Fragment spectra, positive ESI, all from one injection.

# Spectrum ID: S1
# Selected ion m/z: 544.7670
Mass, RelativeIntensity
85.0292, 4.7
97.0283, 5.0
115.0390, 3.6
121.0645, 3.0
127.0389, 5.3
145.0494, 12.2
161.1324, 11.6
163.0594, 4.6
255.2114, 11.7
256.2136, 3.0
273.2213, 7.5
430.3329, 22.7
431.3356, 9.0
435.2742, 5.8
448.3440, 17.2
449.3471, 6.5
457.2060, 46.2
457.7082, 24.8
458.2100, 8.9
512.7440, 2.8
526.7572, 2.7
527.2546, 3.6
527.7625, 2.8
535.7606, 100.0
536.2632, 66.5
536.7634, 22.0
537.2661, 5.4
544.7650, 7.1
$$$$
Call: By mass alone: 161.1324 C12H17+, 127.0389 C6H7O3+, 97.0283 C5H5O2+. RT 4.1 min.

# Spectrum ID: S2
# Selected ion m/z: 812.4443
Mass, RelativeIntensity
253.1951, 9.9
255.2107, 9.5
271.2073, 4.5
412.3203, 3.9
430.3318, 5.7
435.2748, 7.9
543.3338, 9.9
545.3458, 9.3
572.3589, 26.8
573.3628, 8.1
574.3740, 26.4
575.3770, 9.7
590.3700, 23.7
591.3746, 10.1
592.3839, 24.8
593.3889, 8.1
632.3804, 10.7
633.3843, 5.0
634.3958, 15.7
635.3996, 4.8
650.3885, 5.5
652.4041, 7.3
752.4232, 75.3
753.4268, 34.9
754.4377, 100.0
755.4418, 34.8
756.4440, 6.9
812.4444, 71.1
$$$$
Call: Precursor loses C2H4O2 to 752.4232, C6H12O6 to 632.3804. RT 4.0 min.

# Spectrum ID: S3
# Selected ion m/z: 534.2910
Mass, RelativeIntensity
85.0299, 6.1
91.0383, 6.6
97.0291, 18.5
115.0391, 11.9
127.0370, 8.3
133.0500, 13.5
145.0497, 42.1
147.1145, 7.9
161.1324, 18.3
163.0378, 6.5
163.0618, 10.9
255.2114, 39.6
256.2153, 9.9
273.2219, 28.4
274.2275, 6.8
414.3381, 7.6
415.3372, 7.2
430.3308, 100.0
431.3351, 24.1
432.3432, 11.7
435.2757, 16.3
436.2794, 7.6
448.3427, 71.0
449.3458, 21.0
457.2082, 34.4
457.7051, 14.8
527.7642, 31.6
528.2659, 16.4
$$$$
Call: By mass alone: 161.1324 C12H17+, 145.0497 C6H9O4+, 115.0391 C5H7O3+. RT 4.1 min.

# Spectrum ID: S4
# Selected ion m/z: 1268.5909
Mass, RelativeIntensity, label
145.0534, 2.7, 
163.0620, 7.3, C9H9NO2+•
253.1930, 3.5, 
255.2103, 2.9, C19H27+
271.2083, 2.6, 
470.3261, 4.7, C29H44NO4+
650.3890, 2.8, 
652.3959, 5.1, 
752.4349, 2.5, C43H62NO10+
814.4700, 4.9, C42H70O15+•
1028.5146, 5.5, C43H82NO26+
1030.5217, 5.8, C50H80NO21+
1046.5151, 4.3, C50H80NO22+
1048.5276, 6.7, C47H84O25+•
1049.5359, 2.6, C47H85O25+
1088.5349, 4.1, C45H86NO28+
1089.5204, 4.5, 
1090.5375, 6.4, 
1091.5387, 4.1, C56H83O21+
1106.5511, 2.7, C56H84NO21+
1108.5374, 2.6, C48H86NO27+
1208.5690, 28.3, C56H90NO27+ (C2H4O2 lost)
1209.5726, 15.4, C56H91NO27+•
1210.5847, 32.4, C56H92NO27+ (C2H2O2 lost)
1211.5968, 13.8, C56H93NO27+•
1212.5977, 5.6, 
1213.5989, 2.9, 
1268.5884, 100.0, precursor
$$$$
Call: [M+H]+ of C58H93NO29; a weak lead is CC(=O)OC1CC(COC2OC(CO)C(O)C(O)C2O)CNC12OC1CC3C4CCC5CC(OC6OC(CO)C(OC7OC(CO)C(OC8OC=C(O)C(O)C8O)C(O)C7OC7OC(CO)C(O)C(O)C7O)C(O)C6O)CCC5(C)C4CCC3(C)C1C2C or something close to it. RT 4.0 min.

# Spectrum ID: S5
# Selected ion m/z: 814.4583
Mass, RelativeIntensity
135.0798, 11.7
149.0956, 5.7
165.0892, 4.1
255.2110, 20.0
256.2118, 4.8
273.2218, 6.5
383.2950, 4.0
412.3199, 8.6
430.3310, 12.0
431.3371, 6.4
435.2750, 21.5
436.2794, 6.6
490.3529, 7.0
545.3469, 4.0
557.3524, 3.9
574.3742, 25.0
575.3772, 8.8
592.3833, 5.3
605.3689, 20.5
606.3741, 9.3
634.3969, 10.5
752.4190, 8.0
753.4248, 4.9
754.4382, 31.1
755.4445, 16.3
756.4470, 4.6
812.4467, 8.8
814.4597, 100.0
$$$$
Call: Precursor loses C2H4O2 to 754.4382, C12H20O10 to 490.3529. RT 3.9 min.

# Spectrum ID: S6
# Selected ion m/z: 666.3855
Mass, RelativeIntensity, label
114.0549, 4.4, C5H8NO2+
135.1157, 4.0, 
145.0517, 6.9, 
149.0948, 4.3, 
159.1149, 4.5, 
161.1299, 15.5, 
165.0920, 5.7, C10H13O2+
170.0802, 3.9, 
179.0697, 8.8, C10H11O3+
192.1007, 5.3, 
196.0977, 12.5, C10H14NO3+
210.1135, 12.0, C11H16NO3+
255.2112, 55.5, C19H27+
256.2130, 13.7, 
273.2204, 18.2, C19H29O+
274.2243, 6.2, 
435.2760, 26.4, C25H39O6+
436.2821, 7.3, 
545.3474, 4.1, C32H49O7+
577.3346, 9.2, 
578.3436, 7.6, 
588.3535, 9.9, C33H50NO8+ (C2H6O3 lost)
606.3656, 100.0, C33H52NO9+ (C2H4O2 lost)
607.3646, 39.7, 
608.3695, 8.6, 
648.3740, 19.4, C35H54NO10+ (H2O lost)
649.3817, 4.4, 
666.3858, 43.6, precursor
$$$$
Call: Tentative composition C35H56NO11+. RT 4.2 min.
Candidates for C35H55NO11 [M+H]+, with the chance of each: CC(=O)OC1CC(C(=O)O)CNC12OC1CC3C4CCC5CC(OC6OC(CO)C(O)C(O)C6O)CCC5(C)C4CCC3(C)C1C2C (in silico): 0.11 | other: 0.89

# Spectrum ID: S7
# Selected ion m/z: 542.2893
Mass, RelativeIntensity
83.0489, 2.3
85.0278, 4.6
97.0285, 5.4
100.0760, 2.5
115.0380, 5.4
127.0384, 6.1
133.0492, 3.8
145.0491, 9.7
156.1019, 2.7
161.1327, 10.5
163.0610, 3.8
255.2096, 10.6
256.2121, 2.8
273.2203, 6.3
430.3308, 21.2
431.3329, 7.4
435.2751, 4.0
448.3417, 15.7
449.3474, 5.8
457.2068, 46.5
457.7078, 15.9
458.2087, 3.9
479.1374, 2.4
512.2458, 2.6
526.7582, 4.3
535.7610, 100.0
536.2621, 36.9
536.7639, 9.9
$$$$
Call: By mass alone: 161.1327 C12H17+, 97.0285 C5H5O2+. RT 4.1 min.

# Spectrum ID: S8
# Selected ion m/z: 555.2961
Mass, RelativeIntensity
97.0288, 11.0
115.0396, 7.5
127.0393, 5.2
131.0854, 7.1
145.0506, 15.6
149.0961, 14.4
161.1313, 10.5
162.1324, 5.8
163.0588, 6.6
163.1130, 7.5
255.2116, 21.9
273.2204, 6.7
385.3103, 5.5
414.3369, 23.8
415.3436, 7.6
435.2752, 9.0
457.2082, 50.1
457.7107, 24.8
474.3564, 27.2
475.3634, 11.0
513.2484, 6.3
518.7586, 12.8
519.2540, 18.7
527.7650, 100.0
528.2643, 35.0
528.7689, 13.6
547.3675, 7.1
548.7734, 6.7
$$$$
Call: By mass alone: 149.0961 C10H13O+, 131.0854 C10H11+, 127.0393 C6H7O3+, 115.0396 C5H7O3+, 97.0288 C5H5O2+. RT 4.3 min.

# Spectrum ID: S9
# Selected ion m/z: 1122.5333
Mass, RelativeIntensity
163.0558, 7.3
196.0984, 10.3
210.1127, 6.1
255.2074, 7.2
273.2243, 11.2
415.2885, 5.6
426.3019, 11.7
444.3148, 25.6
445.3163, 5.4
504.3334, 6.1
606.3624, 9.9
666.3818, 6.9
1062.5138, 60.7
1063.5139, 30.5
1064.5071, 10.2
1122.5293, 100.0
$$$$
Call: Tentative composition C52H84NO25+. RT 4.2 min.

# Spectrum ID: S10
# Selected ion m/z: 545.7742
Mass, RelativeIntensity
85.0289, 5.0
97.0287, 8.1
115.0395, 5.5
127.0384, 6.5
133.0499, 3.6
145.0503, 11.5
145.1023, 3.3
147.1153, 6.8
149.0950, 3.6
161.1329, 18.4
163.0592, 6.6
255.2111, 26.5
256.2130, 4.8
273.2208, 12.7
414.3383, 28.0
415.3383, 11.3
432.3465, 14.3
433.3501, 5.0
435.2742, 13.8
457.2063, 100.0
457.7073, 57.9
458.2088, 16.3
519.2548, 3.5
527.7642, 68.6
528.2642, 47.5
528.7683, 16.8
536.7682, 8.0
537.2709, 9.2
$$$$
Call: Precursor loses H2O to 527.7642. By mass alone: 161.1329 C12H17+, 115.0395 C5H7O3+, 97.0287 C5H5O2+, 85.0289 C4H5O2+. RT 4.1 min.

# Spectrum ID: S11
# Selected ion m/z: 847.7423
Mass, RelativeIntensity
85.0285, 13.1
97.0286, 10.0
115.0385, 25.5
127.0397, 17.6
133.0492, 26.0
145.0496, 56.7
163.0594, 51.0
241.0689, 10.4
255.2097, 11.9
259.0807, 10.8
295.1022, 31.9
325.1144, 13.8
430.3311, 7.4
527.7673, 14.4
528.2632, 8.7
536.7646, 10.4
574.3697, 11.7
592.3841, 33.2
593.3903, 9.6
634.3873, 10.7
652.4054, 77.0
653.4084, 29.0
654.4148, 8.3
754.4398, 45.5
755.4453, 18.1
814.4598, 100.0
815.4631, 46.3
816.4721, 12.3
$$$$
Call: By mass alone: 145.0496 C6H9O4+, 115.0385 C5H7O3+, 97.0286 C5H5O2+, 85.0285 C4H5O2+. RT 4.0 min.

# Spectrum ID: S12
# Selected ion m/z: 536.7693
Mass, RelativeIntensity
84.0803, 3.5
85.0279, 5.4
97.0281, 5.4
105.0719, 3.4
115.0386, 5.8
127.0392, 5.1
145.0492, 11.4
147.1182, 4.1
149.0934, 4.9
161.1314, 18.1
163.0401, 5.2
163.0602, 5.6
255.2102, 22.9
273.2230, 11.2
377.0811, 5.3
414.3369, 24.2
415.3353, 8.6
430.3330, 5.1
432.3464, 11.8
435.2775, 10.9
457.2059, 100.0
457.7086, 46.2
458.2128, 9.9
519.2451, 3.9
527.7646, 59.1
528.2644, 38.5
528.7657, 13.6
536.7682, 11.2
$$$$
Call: By mass alone: 163.0602 C6H11O5+, 127.0392 C6H7O3+, 115.0386 C5H7O3+, 85.0279 C4H5O2+. RT 4.1 min.

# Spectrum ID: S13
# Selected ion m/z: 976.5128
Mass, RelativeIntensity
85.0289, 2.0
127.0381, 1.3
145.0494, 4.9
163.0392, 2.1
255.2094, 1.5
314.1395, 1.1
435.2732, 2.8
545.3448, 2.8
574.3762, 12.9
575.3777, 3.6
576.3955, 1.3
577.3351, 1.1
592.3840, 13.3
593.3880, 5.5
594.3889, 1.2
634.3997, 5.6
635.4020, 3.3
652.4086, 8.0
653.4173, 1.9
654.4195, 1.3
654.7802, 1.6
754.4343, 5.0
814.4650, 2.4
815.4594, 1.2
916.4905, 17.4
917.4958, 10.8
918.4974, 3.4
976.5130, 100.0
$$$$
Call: Precursor loses C2H4O2 to 916.4905, C12H20O10 to 652.4086. By mass alone: 85.0289 C4H5O2+. RT 4.0 min.

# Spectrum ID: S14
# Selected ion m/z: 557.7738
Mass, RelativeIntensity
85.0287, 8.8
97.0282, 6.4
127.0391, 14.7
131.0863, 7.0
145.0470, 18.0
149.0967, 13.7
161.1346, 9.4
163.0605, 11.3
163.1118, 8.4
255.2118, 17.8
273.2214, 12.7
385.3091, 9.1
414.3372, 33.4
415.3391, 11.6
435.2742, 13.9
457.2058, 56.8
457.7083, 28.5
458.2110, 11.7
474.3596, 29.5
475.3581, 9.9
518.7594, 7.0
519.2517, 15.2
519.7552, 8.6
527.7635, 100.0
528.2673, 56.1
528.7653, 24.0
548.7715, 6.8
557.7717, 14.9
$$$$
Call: Precursor loses CH2O to 527.7635. By mass alone: 163.1118 C11H15O+, 149.0967 C10H13O+, 127.0391 C6H7O3+, 97.0282 C5H5O2+, 85.0287 C4H5O2+. RT 4.3 min.

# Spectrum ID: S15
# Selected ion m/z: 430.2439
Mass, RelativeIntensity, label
84.0440, 4.5, C4H6NO+
115.0389, 9.2, C5H7O3+ from *C(=O)CCC(=O)OC
123.1124, 4.1, 
130.0489, 39.5, C5H8NO3+
147.0755, 18.2, 
159.0640, 17.2, 
160.0679, 4.5, 
165.0176, 100.0, C8H5O4+
166.0213, 8.4, 
183.0302, 17.2, 
187.1418, 4.3, 
191.0356, 5.0, 
216.1228, 41.9, C10H18NO4+
217.1246, 7.2, 
285.0764, 24.6, 
430.2444, 6.7, precursor
$$$$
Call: Likely COC(=O)CCC(=O)OCCN1C(C)(C)CC(OC(=O)CCC(=O)OC)CC1(C)C (C21H35NO8, [M+H]+). This scan alone may not settle the call. RT 3.9 min.
Candidates for C21H35NO8 [M+H]+, with the chance of each: COC(=O)CCC(=O)OCCN1C(C)(C)CC(OC(=O)CCC(=O)OC)CC1(C)C: 0.73 | other: 0.27

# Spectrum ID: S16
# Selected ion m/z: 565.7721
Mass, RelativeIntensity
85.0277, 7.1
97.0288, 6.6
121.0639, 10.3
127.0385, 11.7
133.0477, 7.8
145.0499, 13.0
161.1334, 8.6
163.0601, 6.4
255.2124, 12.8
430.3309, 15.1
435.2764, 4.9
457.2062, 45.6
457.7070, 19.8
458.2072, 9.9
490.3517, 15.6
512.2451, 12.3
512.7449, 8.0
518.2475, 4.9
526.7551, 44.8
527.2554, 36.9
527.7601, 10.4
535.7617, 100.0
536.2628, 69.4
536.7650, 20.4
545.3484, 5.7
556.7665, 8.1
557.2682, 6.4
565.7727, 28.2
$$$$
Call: Precursor loses CH2O to 535.7617. By mass alone: 145.0499 C6H9O4+, 97.0288 C5H5O2+. RT 4.2 min.

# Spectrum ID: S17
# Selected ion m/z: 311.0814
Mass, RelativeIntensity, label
92.0499, 8.7, C6H6N+ from *c1ccc(N)cc1
108.0445, 36.5, C6H6NO+
109.0470, 2.5, 
127.0500, 3.5, 
141.0530, 5.1, 
154.0611, 12.0, C6H8N3O2+ from *Nc1cc(OC)nc(OC)n1
155.0685, 8.1, 
156.0113, 37.7, C6H6NO2S+ from *S(=O)(=O)c1ccc(N)cc1
156.0768, 100.0, C6H10N3O2+ from *Nc1cc(OC)nc(OC)n1
157.0483, 3.7, 
157.0797, 5.4, 
173.0585, 8.3, 
218.0233, 8.1, C6H8N3O4S+ from *S(=O)(=O)Nc1cc(OC)nc(OC)n1
230.0796, 4.3, 
245.1035, 11.9, C12H13N4O2+ (H2O2S lost)
311.0812, 18.8, precursor
$$$$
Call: Likely Sulfadimethoxine, COc1cc(NS(=O)(=O)c2ccc(N)cc2)nc(OC)n1 (C12H14N4O4S, [M+H]+). Likely class: Benzene and substituted derivatives. RT 4.3 min.
Candidates for C12H14N4O4S [M+H]+, with the chance of each: Sulfadimethoxine, COc1cc(NS(=O)(=O)c2ccc(N)cc2)nc(OC)n1: 0.79 | sulphamoprine, COc1cc(OC)nc(NS(=O)(=O)c2ccc(N)cc2)n1: 0.09 | Sulfadoxine, COc1ncnc(NS(=O)(=O)c2ccc(N)cc2)c1OC: 0.05 | other: 0.07

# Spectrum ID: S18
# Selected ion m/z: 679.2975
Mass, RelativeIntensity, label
150.0920, 7.2, C9H12NO+
166.0869, 20.1, C9H12NO2+
182.0806, 5.3, C9H12NO3+
204.0655, 55.7, C11H10NO3+
205.0685, 7.1, 
297.1239, 7.3, C17H17N2O3+
299.1387, 7.4, C17H19N2O3+
325.1190, 18.9, C18H17N2O4+
326.1202, 5.8, 
337.1179, 48.4, C19H17N2O4+
338.1229, 11.7, 
355.1284, 16.8, C19H19N2O5+
356.1324, 6.0, 
357.1441, 18.6, C19H21N2O5+
369.1461, 17.3, C20H21N2O5+
373.1396, 14.8, C19H21N2O6+
450.2010, 5.3, C25H28N3O5+
462.2039, 9.1, 
464.2169, 14.6, C26H30N3O5+
490.1980, 35.9, C27H28N3O6+
491.2011, 15.0, 
522.2236, 100.0, C28H32N3O7+
523.2269, 42.0, 
524.2319, 5.9, 
611.2523, 7.0, C34H35N4O7+ (CH8O3 lost)
647.2731, 10.1, C34H39N4O9+ (CH4O lost)
648.2753, 6.1, 
679.2981, 6.6, precursor
$$$$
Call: [M+H]+ of C35H42N4O10; best candidate, uncertain: Hv-NCC-1, COC(=O)C1C(=O)c2c([nH]c(Cc3[nH]c(C=O)c(C)c3CCO)c2C)C1c1[nH]c(CC2NC(=O)C(C(O)CO)=C2C)c(C)c1CCC(=O)O. RT 4.3 min.
Candidates for C35H42N4O10 [M+H]+, with the chance of each: Hv-NCC-1, COC(=O)C1C(=O)c2c([nH]c(Cc3[nH]c(C=O)c(C)c3CCO)c2C)C1c1[nH]c(CC2NC(=O)C(C(O)CO)=C2C)c(C)c1CCC(=O)O: 0.66 | other: 0.34

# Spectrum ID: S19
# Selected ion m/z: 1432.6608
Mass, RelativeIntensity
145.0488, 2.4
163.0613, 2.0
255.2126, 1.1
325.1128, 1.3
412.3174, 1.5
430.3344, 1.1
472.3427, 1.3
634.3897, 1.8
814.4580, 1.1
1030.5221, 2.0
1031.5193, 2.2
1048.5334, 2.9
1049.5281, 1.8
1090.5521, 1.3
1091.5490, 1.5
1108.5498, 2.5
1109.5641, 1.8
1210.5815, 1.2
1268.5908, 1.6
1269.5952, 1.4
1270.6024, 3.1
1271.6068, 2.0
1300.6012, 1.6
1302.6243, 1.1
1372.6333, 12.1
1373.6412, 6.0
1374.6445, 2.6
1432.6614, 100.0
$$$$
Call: No confident match or formula. RT 4.0 min.

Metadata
Source given for the study: food metagenome
Instrument: maXis
Study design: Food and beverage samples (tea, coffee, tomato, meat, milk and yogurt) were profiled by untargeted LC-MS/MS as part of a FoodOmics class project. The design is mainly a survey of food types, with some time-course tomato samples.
Run details: material: tomato; method: C18 reversed-phase UHPLC, maXis Impact, positive mode; extract: ethanol
Study: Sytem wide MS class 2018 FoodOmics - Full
Keywords: GFOP, MS course project, food, beverage, tomato, tea
